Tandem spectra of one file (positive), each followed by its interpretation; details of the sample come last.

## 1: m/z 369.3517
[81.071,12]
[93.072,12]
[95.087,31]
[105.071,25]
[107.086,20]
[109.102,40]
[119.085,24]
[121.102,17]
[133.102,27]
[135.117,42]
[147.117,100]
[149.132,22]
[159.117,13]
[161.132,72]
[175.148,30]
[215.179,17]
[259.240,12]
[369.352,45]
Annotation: Tentatively Cholesterol, CC(C)CCCC(C)C1CCC2C3CC=C4CC(O)CCC4(C)C3CCC12C (C27H46O, [M+H-H2O]+). Class: Steroids and steroid derivatives. It comes off at 11.1 min.
Possible structures for C27H46O [M+H-H2O]+ (probability): Cholesterol, CC(C)CCCC(C)C1CCC2C3CC=C4CC(O)CCC4(C)C3CCC12C (0.59); not listed (0.41)

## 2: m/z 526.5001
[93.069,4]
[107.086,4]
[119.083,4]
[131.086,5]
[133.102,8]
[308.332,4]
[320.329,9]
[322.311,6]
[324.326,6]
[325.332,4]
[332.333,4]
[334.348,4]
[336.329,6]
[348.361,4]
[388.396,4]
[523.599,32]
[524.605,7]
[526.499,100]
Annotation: Small ions: 133.102 C10H13+, 131.086 C10H11+, 107.086 C8H11+. No formula scored well. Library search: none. It comes off at 12.0 min.

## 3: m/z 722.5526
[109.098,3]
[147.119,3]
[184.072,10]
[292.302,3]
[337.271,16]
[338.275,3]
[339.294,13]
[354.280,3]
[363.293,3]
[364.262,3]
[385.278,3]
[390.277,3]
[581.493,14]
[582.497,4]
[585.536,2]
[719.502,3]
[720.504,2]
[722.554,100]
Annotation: Formula candidates: C37H76N3O10+ (score 0.20, explains 72%). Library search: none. It comes off at 10.5 min.

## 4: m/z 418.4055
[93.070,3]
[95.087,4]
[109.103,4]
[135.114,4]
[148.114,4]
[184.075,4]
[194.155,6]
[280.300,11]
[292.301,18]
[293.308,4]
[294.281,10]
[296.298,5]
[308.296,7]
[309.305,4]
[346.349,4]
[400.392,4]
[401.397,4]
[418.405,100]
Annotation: Ion formula probably C28H52NO+. It comes off at 10.5 min.

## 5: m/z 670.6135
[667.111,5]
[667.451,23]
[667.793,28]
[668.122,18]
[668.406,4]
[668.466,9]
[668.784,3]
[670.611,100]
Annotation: Ion formula probably C42H81NNaO3+. Another ion of the same compound would help confirm this. It comes off at 11.8 min.

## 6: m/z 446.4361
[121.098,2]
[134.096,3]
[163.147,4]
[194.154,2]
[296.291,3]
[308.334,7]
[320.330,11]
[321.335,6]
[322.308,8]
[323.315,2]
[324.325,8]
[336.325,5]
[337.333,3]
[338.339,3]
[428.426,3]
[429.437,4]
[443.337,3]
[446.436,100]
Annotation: Precursor loses H2O to 428.426. Small ions: 134.096 C9H12N+, 121.098 C4H13N2O2+. No formula scored well. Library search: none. It comes off at 11.1 min.

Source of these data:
Source given for the study: food metagenome
Mass spectrometer: maXis
Method: dilution 5x
Material: xs trout
Study: GFOP - subsets - Qemistree
Tags: food, global foodomics
MassIVE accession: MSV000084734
